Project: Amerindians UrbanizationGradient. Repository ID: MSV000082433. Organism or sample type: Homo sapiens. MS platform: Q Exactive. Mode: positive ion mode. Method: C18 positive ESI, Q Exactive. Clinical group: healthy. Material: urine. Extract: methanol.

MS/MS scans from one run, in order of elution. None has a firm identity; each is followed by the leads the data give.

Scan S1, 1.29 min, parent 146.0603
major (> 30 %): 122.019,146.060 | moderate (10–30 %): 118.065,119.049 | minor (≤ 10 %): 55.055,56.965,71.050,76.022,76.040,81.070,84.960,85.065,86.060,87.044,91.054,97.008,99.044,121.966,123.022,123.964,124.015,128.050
Ion formula probably C9H8NO+. Possibly formed in the source.

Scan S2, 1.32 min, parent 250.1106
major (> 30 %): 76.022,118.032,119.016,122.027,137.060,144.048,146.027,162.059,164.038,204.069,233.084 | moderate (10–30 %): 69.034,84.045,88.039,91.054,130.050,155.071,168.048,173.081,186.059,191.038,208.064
Ion formula probably C10H20NO4S+. A better scan would help confirm this.
Fragment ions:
  m/z 69.034 C4H5O+ (C6H15NO3S lost)
  m/z 76.022 C2H6NS+ (C8H14O4 lost)
  m/z 84.045 C4H6NO+ (C6H14O3S lost)
  m/z 88.039 C3H6NO2+ (C7H14O2S lost)
  m/z 91.054 C7H7+ (C3H13NO4S lost)
  m/z 118.032 C4H8NOS+ (C6H12O3 lost)
  m/z 119.016 C4H7O2S+ (C6H13NO2 lost)
  m/z 122.027 C3H8NO2S+ (C7H12O2 lost)
  m/z 130.050 C5H8NO3+ (C5H12OS lost)
  m/z 137.060 C8H9O2+ (C2H11NO2S lost)
  m/z 144.048 C6H10NOS+ (C4H10O3 lost)
  m/z 146.027 C5H8NO2S+ (C5H12O2 lost)
  m/z 155.071 C8H11O3+ (C2H9NOS lost)
  m/z 162.059 C6H12NO2S+ (C4H8O2 lost)
  m/z 164.038 C5H10NO3S+ (C5H10O lost)
  m/z 168.048 C8H10NOS+ (C2H10O3 lost)
  m/z 173.081 C8H13O4+ (C2H7NS lost)
  m/z 186.059 C8H12NO2S+ (C2H8O2 lost)
  m/z 191.038 C7H11O4S+ (C3H9N lost)
  m/z 204.069 C8H14NO3S+ (C2H6O lost)
  m/z 208.064 C7H14NO4S+ (C3H6 lost)
  m/z 233.084 C10H17O4S+ (NH3 lost)

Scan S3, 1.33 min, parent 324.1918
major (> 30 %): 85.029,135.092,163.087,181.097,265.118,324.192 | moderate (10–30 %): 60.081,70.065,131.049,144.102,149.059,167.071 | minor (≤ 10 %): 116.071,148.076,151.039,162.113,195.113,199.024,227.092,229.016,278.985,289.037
Ion formula probably C16H26N3O4+.
Fragment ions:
  m/z 60.081 C3H10N+
  m/z 70.065 C4H8N+
  m/z 85.029 C4H5O2+
  m/z 116.071 C5H10NO2+
  m/z 131.049 C9H7O+ (C7H19N3O3 lost)
  m/z 135.092 C8H11N2+ (C8H15NO4 lost)
  m/z 144.102 C7H14NO2+ (C9H12N2O2 lost)
  m/z 148.076 C9H10NO+ (C7H16N2O3 lost)
  m/z 151.039 C8H7O3+ (C8H19N3O lost)
  m/z 162.113 C7H16NO3+ (C9H10N2O lost)
  m/z 163.087 C9H11N2O+ (C7H15NO3 lost)
  m/z 167.071 C9H11O3+ (C7H15N3O lost)
  m/z 181.097 C9H13N2O2+ (C7H13NO2 lost)
  m/z 195.113 C10H15N2O2+ (C6H11NO2 lost)
  m/z 265.118 C13H17N2O4+ (C3H9N lost)
  m/z 324.192 C16H26N3O4+ (precursor)

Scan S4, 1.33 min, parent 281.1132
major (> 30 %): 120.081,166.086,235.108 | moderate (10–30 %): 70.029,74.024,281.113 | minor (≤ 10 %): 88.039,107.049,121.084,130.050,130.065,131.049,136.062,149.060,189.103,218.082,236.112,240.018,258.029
Tentatively beta-aspartyl-phenylalanine, NC(CC(=O)NC(Cc1ccccc1)C(=O)O)C(=O)O (C13H16N2O5, [M+H]+).
Fragment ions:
  m/z 70.029 C3H4NO+
  m/z 74.024 C2H4NO2+
  m/z 120.081 C8H10N+ (C5H7NO5 lost)
  m/z 130.050 C5H8NO3+ (C8H9NO2 lost)
  m/z 166.086 C9H12NO2+ (C4H5NO3 lost)
  m/z 189.103 C11H13N2O+ (C2H4O4 lost)
  m/z 218.082 C12H12NO3+ (CH5NO2 lost)
  m/z 235.108 C12H15N2O3+ (CH2O2 lost)
  m/z 281.113 C13H17N2O5+ (precursor)
Possible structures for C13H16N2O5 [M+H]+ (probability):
  beta-aspartyl-phenylalanine, NC(CC(=O)NC(Cc1ccccc1)C(=O)O)C(=O)O 0.62
  Asp-Phe, NC(CC(=O)O)C(=O)NC(Cc1ccccc1)C(=O)O 0.05
  other 0.33

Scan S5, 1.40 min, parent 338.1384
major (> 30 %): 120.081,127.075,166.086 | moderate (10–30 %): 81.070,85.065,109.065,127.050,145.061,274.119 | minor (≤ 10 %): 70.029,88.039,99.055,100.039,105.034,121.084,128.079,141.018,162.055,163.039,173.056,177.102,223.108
Formula candidates: C12H24N3O6S+ (92% of fragment height). Top candidate: [M+H]+ of C12H23N3O6S. If C12H24N3O6S+: fragment formulas: 223.108 C11H15N2O3+, 177.102 C10H13N2O+, 173.056 C6H9N2O4+, 166.086 C9H12NO2+, 163.039 C9H7O3+, 145.061 C5H9N2O3+, 141.018 C6H5O4+, 127.075 C7H11O2+, 127.050 C5H7N2O2+, 120.081 C8H10N+, 109.065 C7H9O+, 105.034 C7H5O+, 85.065 C5H9O+, 81.070 C6H9+, 70.029 C3H4NO+. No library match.

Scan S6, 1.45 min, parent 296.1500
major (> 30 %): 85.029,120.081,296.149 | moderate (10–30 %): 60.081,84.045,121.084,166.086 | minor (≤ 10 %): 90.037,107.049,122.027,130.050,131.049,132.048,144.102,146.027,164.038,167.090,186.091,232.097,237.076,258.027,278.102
Ion C15H22NO5+, likely [M+H]+ of C15H21NO5; structure open.
Fragment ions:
  m/z 60.081 C3H10N+
  m/z 84.045 C4H6NO+
  m/z 85.029 C4H5O2+
  m/z 107.049 C7H7O+ (C8H15NO4 lost)
  m/z 120.081 C8H10N+ (C7H12O5 lost)
  m/z 130.050 C5H8NO3+ (C10H14O2 lost)
  m/z 166.086 C9H12NO2+ (C6H10O3 lost)
  m/z 237.076 C12H13O5+ (C3H9N lost)
  m/z 296.149 C15H22NO5+ (precursor)
Possible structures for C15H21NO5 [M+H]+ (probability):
  4-hydroxyphenylacetoylcarnitine, C[N+](C)(C)CC(CC(=O)[O-])OC(=O)Cc1ccc(O)cc1 0.25
  C[N+](C)(C)CC(CC(=O)[O-])OC(=O)Cc1cccc(O)c1 (in silico) 0.03
  other 0.72

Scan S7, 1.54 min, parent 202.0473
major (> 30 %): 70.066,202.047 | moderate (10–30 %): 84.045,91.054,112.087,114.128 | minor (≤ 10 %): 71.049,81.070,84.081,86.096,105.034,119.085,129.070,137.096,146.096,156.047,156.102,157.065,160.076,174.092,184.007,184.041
Ion formula probably C9H9NNaO3+.

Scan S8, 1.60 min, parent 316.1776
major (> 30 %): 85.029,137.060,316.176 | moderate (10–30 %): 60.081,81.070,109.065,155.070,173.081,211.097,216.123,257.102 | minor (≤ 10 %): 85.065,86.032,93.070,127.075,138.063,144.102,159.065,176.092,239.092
A weak lead: CAR 8:2;O2, C15H25NO6, [M+H]+.
Fragment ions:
  m/z 60.081 C3H10N+
  m/z 81.070 C6H9+
  m/z 85.029 C4H5O2+
  m/z 109.065 C7H9O+
  m/z 127.075 C7H11O2+ (C8H15NO4 lost)
  m/z 137.060 C8H9O2+ (C7H17NO4 lost)
  m/z 144.102 C7H14NO2+ (C8H12O4 lost)
  m/z 155.070 C8H11O3+ (C7H15NO3 lost)
  m/z 159.065 C7H11O4+ (C8H15NO2 lost)
  m/z 173.081 C8H13O4+ (C7H13NO2 lost)
  m/z 176.092 C7H14NO4+ (C8H12O2 lost)
  m/z 211.097 C11H15O4+ (C4H11NO2 lost)
  m/z 216.123 C10H18NO4+ (C5H8O2 lost)
  m/z 239.092 C12H15O5+ (C3H11NO lost)
  m/z 257.102 C12H17O6+ (C3H9N lost)
  m/z 316.176 C15H26NO6+ (precursor)

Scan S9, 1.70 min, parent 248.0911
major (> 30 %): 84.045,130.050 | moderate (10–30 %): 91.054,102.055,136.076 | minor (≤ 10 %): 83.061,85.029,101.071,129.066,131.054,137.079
[M+H-H2O]+ of C13H15NO5; a weak lead is N-Phenylacetylglutamic acid, O=C(O)CCC(NC(=O)Cc1ccccc1)C(=O)O or something close to it.
Fragment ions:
  m/z 84.045 C4H6NO+ (C9H8O3 lost)
  m/z 91.054 C7H7+ (C6H7NO4 lost)
  m/z 102.055 C4H8NO2+ (C9H6O2 lost)
  m/z 130.050 C5H8NO3+ (C8H6O lost)
  m/z 136.076 C8H10NO+ (C5H4O3 lost)
Possible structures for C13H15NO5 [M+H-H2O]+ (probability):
  N-Phenylacetylglutamic acid, O=C(O)CCC(NC(=O)Cc1ccccc1)C(=O)O 0.45
  other 0.55

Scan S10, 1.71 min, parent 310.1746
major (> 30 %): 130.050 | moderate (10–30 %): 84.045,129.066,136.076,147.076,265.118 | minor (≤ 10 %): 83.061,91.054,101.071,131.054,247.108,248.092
Ion formula probably C15H24N3O4+. Likely class: Carboxylic acids and derivatives.
Fragment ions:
  m/z 84.045 C4H6NO+
  m/z 91.054 C7H7+
  m/z 129.066 C5H9N2O2+ (C10H15NO2 lost)
  m/z 130.050 C5H8NO3+ (C10H16N2O lost)
  m/z 136.076 C8H10NO+ (C7H14N2O3 lost)
  m/z 147.076 C5H11N2O3+ (C10H13NO lost)
  m/z 247.108 C13H15N2O3+ (C2H9NO lost)
  m/z 265.118 C13H17N2O4+ (C2H7N lost)

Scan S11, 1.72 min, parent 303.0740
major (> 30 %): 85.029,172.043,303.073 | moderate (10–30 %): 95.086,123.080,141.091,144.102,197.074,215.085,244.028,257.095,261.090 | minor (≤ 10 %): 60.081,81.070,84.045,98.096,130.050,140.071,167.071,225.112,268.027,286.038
[M+K]+ of C13H16N2O4, probably Phenylacetylglutamine, NC(=O)CCC(NC(=O)Cc1ccccc1)C(=O)O. Likely class: Carboxylic acids and derivatives. Another ion of the same compound would help confirm this.
Fragment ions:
  m/z 60.081 C3H10N+
  m/z 81.070 C6H9+
  m/z 84.045 C4H6NO+
  m/z 85.029 C4H5O2+
  m/z 95.086 C7H11+
  m/z 98.096 C6H12N+
  m/z 123.080 C8H11O+ (C5H5KN2O3 lost)
  m/z 130.050 C5H8NO3+ (*C(CCC(N)=O)C(=O)O)
  m/z 140.071 C7H10NO2+ (C6H6KNO2 lost)
  m/z 141.091 C8H13O2+ (C5H3KN2O2 lost)
  m/z 144.102 C7H14NO2+ (C6H2KNO2 lost)
  m/z 167.071 C9H11O3+ (C4H5KN2O lost)
  m/z 303.073 C13H16KN2O4+ (precursor)

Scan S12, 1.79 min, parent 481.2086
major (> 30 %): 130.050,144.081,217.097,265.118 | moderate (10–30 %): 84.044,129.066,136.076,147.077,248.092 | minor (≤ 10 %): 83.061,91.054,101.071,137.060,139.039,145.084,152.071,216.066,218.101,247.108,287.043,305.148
Small ions: 147.077 C5H11N2O3+, 144.081 C10H10N+, 139.039 C7H7O3+, 136.076 C8H10NO+, 130.050 C5H8NO3+, 129.066 C5H9N2O2+, 91.054 C7H7+, 84.044 C4H6NO+. Often a marker: 136.076 (tyrosine immonium); isomers are possible. Formula candidates: C25H29N4O6+ (98% of fragment height). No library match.

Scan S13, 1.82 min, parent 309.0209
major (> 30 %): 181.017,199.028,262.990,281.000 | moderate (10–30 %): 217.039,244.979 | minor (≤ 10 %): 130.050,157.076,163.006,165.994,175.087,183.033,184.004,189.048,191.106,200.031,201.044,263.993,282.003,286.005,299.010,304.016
Likely calcium adduct ion: CaC11H13N2O4S+.

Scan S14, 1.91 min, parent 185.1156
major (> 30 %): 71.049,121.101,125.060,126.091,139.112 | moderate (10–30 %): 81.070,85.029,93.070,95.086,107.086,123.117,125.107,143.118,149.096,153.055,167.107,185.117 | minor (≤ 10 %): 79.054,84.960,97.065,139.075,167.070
The ion is C10H17O3+.
Fragment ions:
  m/z 71.049 C4H7O+ (C6H10O2 lost)
  m/z 79.054 C6H7+ (C4H10O3 lost)
  m/z 81.070 C6H9+ (C4H8O3 lost)
  m/z 85.029 C4H5O2+ (C6H12O lost)
  m/z 93.070 C7H9+ (C3H8O3 lost)
  m/z 95.086 C7H11+ (C3H6O3 lost)
  m/z 97.065 C6H9O+ (C4H8O2 lost)
  m/z 107.086 C8H11+ (C2H6O3 lost)
  m/z 121.101 C9H13+ (CH2O2 + H2O lost)
  m/z 123.117 C9H15+ (CH2O3 lost)
  m/z 125.060 C7H9O2+ (C3H8O lost)
  m/z 139.075 C8H11O2+ (C2H6O lost)
  m/z 139.112 C9H15O+ (CH2O2 lost)
  m/z 149.096 C10H13O+ (2 H2O lost)
  m/z 167.107 C10H15O2+ (H2O lost)
  m/z 185.117 C10H17O3+ (precursor)

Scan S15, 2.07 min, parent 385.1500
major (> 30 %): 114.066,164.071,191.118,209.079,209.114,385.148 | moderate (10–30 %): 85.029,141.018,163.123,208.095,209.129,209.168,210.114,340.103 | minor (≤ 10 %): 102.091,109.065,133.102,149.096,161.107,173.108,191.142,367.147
Small ions: 173.108 C11H13N2+, 163.123 C10H15N2+, 161.107 C10H13N2+, 149.096 C10H13O+, 133.102 C10H13+, 114.066 C4H8N3O+, 109.065 C7H9O+, 102.091 C5H12NO+, 85.029 C4H5O2+. Formula: undetermined. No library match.

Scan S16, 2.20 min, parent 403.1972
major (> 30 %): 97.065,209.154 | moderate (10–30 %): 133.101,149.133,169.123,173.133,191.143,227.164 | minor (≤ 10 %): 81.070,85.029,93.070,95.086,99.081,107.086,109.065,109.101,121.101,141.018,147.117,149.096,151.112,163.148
Ion C19H31O9+, likely [M+H]+ of C19H30O9; structure open.
Fragment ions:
  m/z 95.086 C7H11+
  m/z 97.065 C6H9O+
  m/z 99.081 C6H11O+
  m/z 107.086 C8H11+
  m/z 109.065 C7H9O+
  m/z 109.101 C8H13+
  m/z 121.101 C9H13+
  m/z 133.101 C10H13+
  m/z 141.018 C6H5O4+
  m/z 149.096 C10H13O+
  m/z 149.133 C11H17+
  m/z 151.112 C10H15O+
  m/z 163.148 C12H19+
  m/z 169.123 C10H17O2+
  m/z 173.133 C13H17+
  m/z 191.143 C13H19O+
  m/z 209.154 C13H21O2+ (C6H10O7 lost)
  m/z 227.164 C13H23O3+ (C6H8O6 lost)

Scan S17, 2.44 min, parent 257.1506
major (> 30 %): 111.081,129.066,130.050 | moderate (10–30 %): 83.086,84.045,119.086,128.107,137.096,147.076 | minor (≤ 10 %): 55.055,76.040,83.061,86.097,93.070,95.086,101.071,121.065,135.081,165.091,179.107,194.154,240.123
Ion C12H21N2O4+, likely [M+H]+ of C12H20N2O4; structure open. Likely class: Carboxylic acids and derivatives.
Fragment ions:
  m/z 55.055 C4H7+
  m/z 83.061 C4H7N2+ (C8H14O4 lost)
  m/z 83.086 C6H11+ (C6H10N2O4 lost)
  m/z 84.045 C4H6NO+ (C8H15NO3 lost)
  m/z 86.097 C5H12N+ (C7H9NO4 lost)
  m/z 93.070 C7H9+ (C5H12N2O4 lost)
  m/z 95.086 C7H11+ (C5H10N2O4 lost)
  m/z 101.071 C4H9N2O+ (C8H12O3 lost)
  m/z 111.081 C7H11O+ (C5H10N2O3 lost)
  m/z 119.086 C9H11+ (C3H10N2O4 lost)
  m/z 128.107 C7H14NO+ (C5H7NO3 lost)
  m/z 129.066 C5H9N2O2+ (C7H12O2 lost)
  m/z 130.050 C5H8NO3+ (C7H13NO lost)
  m/z 137.096 C9H13O+ (C3H8N2O3 lost)
  m/z 147.076 C5H11N2O3+ (C7H10O lost)
  m/z 165.091 C10H13O2+ (C2H8N2O2 lost)
  m/z 179.107 C11H15O2+ (CH6N2O2 lost)
  m/z 240.123 C12H18NO4+ (NH3 lost)
Possible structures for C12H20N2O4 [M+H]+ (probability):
  N(2)-[(2E)-3-methylhex-2-enoyl]-glutamine, CCCC(C)=CC(=O)NC(CCC(N)=O)C(=O)O 0.17
  5-amino-2-(hept-2-enoylamino)-5-oxopentanoic acid, CCCCC=CC(=O)NC(CCC(N)=O)C(=O)O (in silico) 0.06
  other 0.77

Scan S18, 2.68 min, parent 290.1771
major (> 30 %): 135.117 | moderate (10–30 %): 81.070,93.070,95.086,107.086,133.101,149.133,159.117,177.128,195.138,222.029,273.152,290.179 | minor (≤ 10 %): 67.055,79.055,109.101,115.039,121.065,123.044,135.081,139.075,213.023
Ion C14H28NO3S+, likely [M+NH4]+ of C14H24O3S; structure open.
Fragment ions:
  m/z 67.055 C5H7+
  m/z 79.055 C6H7+
  m/z 81.070 C6H9+
  m/z 93.070 C7H9+ (C7H19NO3S lost)
  m/z 95.086 C7H11+ (C7H17NO3S lost)
  m/z 107.086 C8H11+ (C6H17NO3S lost)
  m/z 109.101 C8H13+ (C6H15NO3S lost)
  m/z 115.039 C5H7O3+ (C9H21NS lost)
  m/z 121.065 C8H9O+ (C6H19NO2S lost)
  m/z 123.044 C7H7O2+ (C7H21NOS lost)
  m/z 133.101 C10H13+ (C4H15NO3S lost)
  m/z 135.081 C9H11O+ (C5H17NO2S lost)
  m/z 135.117 C10H15+ (C4H13NO3S lost)
  m/z 139.075 C8H11O2+ (C6H17NOS lost)
  m/z 149.133 C11H17+ (C3H11NO3S lost)
  m/z 159.117 C12H15+ (C2H13NO3S lost)
  m/z 177.128 C12H17O+ (C2H11NO2S lost)
  m/z 195.138 C12H19O2+ (C2H9NOS lost)
  m/z 273.152 C14H25O3S+ (NH3 lost)
  m/z 290.179 C14H28NO3S+ (precursor)

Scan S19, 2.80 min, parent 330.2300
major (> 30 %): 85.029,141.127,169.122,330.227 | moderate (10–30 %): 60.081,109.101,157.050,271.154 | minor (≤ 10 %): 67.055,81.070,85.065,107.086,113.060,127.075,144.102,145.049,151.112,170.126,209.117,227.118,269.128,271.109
Small ions: 151.112 C10H15O+, 141.127 C9H17O+, 127.075 C7H11O2+, 113.060 C6H9O2+, 109.101 C8H13+, 107.086 C8H11+, 85.065 C5H9O+, 85.029 C4H5O2+, 60.081 C3H10N+. Often a marker: 85.029 (the acylcarnitine marker); isomers are possible. Formula candidates: C16H33N3O2P+ (78% of fragment height). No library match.

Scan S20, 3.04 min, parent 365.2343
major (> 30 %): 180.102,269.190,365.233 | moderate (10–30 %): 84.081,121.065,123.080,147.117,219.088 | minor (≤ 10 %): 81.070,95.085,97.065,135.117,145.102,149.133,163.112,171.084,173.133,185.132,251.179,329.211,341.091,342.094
Small ions: 173.133 C13H17+, 163.112 C11H15O+, 149.133 C11H17+, 147.117 C11H15+, 145.102 C11H13+, 135.117 C10H15+, 123.080 C8H11O+, 121.065 C8H9O+, 97.065 C6H9O+, 95.085 C7H11+, 84.081 C5H10N+, 81.070 C6H9+. Formula: undetermined. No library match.

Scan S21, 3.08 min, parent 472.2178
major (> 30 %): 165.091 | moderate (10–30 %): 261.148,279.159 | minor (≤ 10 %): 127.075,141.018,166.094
Likely alpha-CEHC glucuronide, Cc1c(C)c2c(c(C)c1OC1OC(C(=O)O)C(O)C(O)C1O)CCC(C)(CCC(=O)O)O2 or a close isomer (C22H30O10, [M+NH4]+). Likely class: Organooxygen compounds.
Fragment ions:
  m/z 141.018 C6H5O4+
  m/z 165.091 C10H13O2+
  m/z 261.148 C16H21O3+
  m/z 279.159 C16H23O4+ (C6H11NO6 lost)
Possible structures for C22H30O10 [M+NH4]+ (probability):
  alpha-CEHC glucuronide, Cc1c(C)c2c(c(C)c1OC1OC(C(=O)O)C(O)C(O)C1O)CCC(C)(CCC(=O)O)O2 0.36
  other 0.64

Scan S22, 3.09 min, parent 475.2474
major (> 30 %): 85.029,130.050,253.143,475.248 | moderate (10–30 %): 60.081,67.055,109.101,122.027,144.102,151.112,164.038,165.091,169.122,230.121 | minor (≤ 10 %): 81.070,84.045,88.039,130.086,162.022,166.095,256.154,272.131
Ion C22H39N2O7S+, likely [M+H]+ of C22H38N2O7S; structure open.
Fragment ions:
  m/z 60.081 C3H10N+
  m/z 67.055 C5H7+
  m/z 81.070 C6H9+
  m/z 84.045 C4H6NO+
  m/z 85.029 C4H5O2+
  m/z 88.039 C3H6NO2+
  m/z 109.101 C8H13+
  m/z 122.027 C3H8NO2S+
  m/z 130.050 C5H8NO3+
  m/z 130.086 C6H12NO2+
  m/z 144.102 C7H14NO2+
  m/z 151.112 C10H15O+
  m/z 162.022 C5H8NO3S+
  m/z 164.038 C5H10NO3S+
  m/z 165.091 C10H13O2+
  m/z 169.122 C10H17O2+
  m/z 230.121 C11H20NO2S+
  m/z 253.143 C14H21O4+
  m/z 256.154 C13H22NO4+
  m/z 272.131 C13H22NO3S+
  m/z 475.248 C22H39N2O7S+ (precursor)
Possible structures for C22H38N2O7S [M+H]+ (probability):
  CCCCCC=CC(CC(=O)OC(CC(=O)[O-])C[N+](C)(C)C)SCC(NC(C)=O)C(=O)O (in silico) 0.11
  CCCCCC=CC(CC(=O)OC(CCC(=O)[O-])[N+](C)(C)C)SCC(NC(C)=O)C(=O)O (in silico) 0.05
  other 0.84
